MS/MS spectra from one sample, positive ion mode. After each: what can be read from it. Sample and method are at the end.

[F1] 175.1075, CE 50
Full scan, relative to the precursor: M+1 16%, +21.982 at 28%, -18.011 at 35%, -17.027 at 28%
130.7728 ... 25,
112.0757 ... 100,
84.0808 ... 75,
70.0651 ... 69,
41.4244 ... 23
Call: Ion formula C7H15N2O3+; adduct and structure open. Class: Carboxylic acids and derivatives. Estimated probability 0.99. Retention 16.8 min.
Ranked candidates for C7H14N2O3 [M+H]+: 20% N-epsilon-Formyl-L-lysine, NC(CCCCNC=O)C(=O)O; 80% something else

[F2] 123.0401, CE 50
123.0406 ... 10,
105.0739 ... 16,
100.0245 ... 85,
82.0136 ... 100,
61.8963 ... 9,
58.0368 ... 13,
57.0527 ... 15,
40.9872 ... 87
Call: Probably not a sample metabolite as such: magnesium adduct ion, MgC4H7N2O+. Estimated probability 0.83. The spectrum may be mixed. Retention 16.7 min.

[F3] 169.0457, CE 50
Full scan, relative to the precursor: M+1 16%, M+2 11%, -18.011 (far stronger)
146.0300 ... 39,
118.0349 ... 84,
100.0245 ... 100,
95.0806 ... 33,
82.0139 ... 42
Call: Probably not a sample metabolite as such: magnesium adduct ion, MgC5H9N2O3+. A better scan would help confirm this. Estimated probability 0.89. Retention 16.7 min.

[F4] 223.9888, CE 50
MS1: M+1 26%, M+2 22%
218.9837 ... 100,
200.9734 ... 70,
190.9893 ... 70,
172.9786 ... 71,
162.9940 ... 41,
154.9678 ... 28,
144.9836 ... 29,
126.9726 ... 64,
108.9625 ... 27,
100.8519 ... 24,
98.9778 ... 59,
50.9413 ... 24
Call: Likely inorganic or metal-containing ion. Estimated probability 0.80. Retention 16.7 min.

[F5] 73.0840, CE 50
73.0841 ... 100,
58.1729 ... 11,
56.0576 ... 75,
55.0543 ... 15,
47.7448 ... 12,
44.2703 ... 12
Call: Mass differences fit NH3 to 56.0576. Ion formula C4H10N+; adduct and structure open. What was isolated is the M+1 isotope of that ion. Retention 16.7 min.

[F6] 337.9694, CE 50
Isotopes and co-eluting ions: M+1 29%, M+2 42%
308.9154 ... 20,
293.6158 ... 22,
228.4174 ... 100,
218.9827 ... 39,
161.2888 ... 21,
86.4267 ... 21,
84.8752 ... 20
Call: Likely inorganic or metal-containing ion. A better scan would help confirm this. Estimated probability 0.78. Retention 16.8 min.

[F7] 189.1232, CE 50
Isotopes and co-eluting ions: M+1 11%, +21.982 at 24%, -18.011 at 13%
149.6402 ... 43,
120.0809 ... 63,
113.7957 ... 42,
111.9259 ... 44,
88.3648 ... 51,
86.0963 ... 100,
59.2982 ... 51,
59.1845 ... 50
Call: Likely formula C8H16N2O3 ([M+H]+, ion C8H17N2O3+). Much of the strong signal is not assigned to this ion. Retention 16.7 min.

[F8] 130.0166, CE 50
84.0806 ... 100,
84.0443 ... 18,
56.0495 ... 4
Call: No confident formula. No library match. The spectrum may be mixed. Retention 16.8 min.

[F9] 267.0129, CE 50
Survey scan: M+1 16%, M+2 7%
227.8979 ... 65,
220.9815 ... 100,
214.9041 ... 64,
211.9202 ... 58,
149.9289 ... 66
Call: Likely inorganic or metal-containing ion. Estimated probability 0.65. Retention 16.8 min.

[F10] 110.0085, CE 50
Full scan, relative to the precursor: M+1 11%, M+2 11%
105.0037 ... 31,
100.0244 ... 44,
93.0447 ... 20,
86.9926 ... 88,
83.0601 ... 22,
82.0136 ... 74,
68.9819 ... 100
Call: Probably not a sample metabolite as such: magnesium adduct ion, MgC3H4NO2+. Estimated probability 0.80. Retention 16.8 min.

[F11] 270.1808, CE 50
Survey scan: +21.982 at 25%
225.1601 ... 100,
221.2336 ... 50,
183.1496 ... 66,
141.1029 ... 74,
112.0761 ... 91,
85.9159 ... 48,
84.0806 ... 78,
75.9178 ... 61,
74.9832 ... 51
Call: Mass differences fit CH3NO to 225.1601. Ion formula C13H24N3O3+; adduct and structure open. Class: Carboxylic acids and derivatives. A better scan would help confirm this. Estimated probability 0.92. Retention 16.8 min.

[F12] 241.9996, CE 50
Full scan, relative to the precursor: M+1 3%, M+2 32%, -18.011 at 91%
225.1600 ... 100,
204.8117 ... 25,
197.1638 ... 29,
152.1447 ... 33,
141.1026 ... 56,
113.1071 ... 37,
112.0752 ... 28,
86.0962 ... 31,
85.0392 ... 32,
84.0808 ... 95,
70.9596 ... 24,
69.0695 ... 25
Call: No confident formula. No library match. Retention 16.7 min.

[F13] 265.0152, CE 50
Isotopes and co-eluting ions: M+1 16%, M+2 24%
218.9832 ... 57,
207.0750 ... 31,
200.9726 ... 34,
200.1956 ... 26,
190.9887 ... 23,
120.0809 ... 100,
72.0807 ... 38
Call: Likely inorganic or metal-containing ion. A better scan would help confirm this. Estimated probability 0.78. Retention 16.9 min.

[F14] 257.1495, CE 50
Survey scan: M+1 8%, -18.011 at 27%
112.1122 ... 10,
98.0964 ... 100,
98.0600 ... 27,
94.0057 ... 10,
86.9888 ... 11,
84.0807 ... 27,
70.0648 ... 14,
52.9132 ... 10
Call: Likely formula C12H20N2O4 ([M+H]+, ion C12H21N2O4+). Estimated probability 0.74. Retention 16.8 min.
Ranked candidates for C12H20N2O4 [M+H]+: 10% CCC(C)C(NC(=O)CN1CCCC1=O)C(=O)O; 6% CC(C)CC(NC(=O)C1CCCN1C=O)C(=O)O (in silico); 5% CCC(C)C(NC(=O)C1CCCN1C=O)C(=O)O (in silico); 3% CC(C)CC(NC(=O)CN1CCCC1=O)C(=O)O; 76% something else

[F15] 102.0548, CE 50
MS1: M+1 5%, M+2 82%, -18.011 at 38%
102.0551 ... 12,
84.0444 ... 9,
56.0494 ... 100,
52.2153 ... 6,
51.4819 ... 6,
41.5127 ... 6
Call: Mass differences fit CH2O2 to 56.0494. Ion formula C4H8NO2+; adduct and structure open. May be an in-source fragment. Estimated probability 1.00. Retention 16.8 min.

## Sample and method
Source: Escherichia coli
MS platform: Thermo Orbitrap Exploris 240
Treatment: untreated growth control
Strain: clinical isolate
Material: culture supernatant
Time: 2 h
This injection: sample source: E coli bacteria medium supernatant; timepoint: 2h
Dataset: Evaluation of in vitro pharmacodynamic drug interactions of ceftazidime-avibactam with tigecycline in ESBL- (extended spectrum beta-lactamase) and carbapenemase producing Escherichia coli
